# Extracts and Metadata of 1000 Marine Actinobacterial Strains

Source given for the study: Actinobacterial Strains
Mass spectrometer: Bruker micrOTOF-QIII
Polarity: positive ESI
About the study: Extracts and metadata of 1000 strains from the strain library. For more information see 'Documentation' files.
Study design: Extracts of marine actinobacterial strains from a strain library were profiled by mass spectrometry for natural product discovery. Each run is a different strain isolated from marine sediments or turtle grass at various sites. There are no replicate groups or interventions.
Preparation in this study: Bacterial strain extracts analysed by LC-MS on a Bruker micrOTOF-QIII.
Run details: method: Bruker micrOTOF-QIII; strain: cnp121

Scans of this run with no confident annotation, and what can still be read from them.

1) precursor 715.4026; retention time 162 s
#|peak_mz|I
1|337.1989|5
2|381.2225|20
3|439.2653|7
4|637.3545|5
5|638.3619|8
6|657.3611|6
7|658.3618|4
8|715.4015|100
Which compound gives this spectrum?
Best ion formula, uncertain: C38H60NaO11+.
Peak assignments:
715.4015 C38H60NaO11+ precursor
637.3545 C32H54NaO11+ (loss of C6H6)

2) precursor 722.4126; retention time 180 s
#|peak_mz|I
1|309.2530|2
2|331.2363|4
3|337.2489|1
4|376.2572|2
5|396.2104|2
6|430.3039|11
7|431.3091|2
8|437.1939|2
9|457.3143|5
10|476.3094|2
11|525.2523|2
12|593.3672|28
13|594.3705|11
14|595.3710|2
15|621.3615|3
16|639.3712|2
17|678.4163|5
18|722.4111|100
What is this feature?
Likely Tumescenamide C, CC=C1NC(=O)C(Cc2ccc(O)cc2)NC(=O)C(C(C)C)NC(=O)C(CC(C)C)NC(=O)C(NC(=O)C(C)CC(C)CCC)C(C)OC1=O or a close isomer (C37H57N5O8, [M+Na]+). Likely class: Peptidomimetics.
Peak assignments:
722.4111 C37H57N5NaO8+ precursor
678.4163 C36H57N5NaO6+ (loss of CO2)
593.3672 C32H50N4NaO5+
Ranked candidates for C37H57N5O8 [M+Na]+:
Tumescenamide C, CC=C1NC(=O)C(Cc2ccc(O)cc2)NC(=O)C(C(C)C)NC(=O)C(CC(C)C)NC(=O)C(NC(=O)C(C)CC(C)CCC)C(C)OC1=O: 71%
other: 29%

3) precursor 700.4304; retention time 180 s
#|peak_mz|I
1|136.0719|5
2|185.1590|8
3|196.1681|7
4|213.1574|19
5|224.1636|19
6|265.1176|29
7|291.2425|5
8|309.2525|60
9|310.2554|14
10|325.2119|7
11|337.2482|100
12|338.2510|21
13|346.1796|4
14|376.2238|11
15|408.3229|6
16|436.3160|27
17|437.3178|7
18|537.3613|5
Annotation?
[M+H]+ of C37H57N5O8; a weak lead is Tumescenamide C, CC=C1NC(=O)C(Cc2ccc(O)cc2)NC(=O)C(C(C)C)NC(=O)C(CC(C)C)NC(=O)C(NC(=O)C(C)CC(C)CCC)C(C)OC1=O or something close to it.
Peak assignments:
265.1176 C13H17N2O4+
224.1636 C13H22NO2+
136.0719 C3H10N3O3+
Ranked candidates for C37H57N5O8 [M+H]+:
Tumescenamide C, CC=C1NC(=O)C(Cc2ccc(O)cc2)NC(=O)C(C(C)C)NC(=O)C(CC(C)C)NC(=O)C(NC(=O)C(C)CC(C)CCC)C(C)OC1=O: 68%
other: 32%
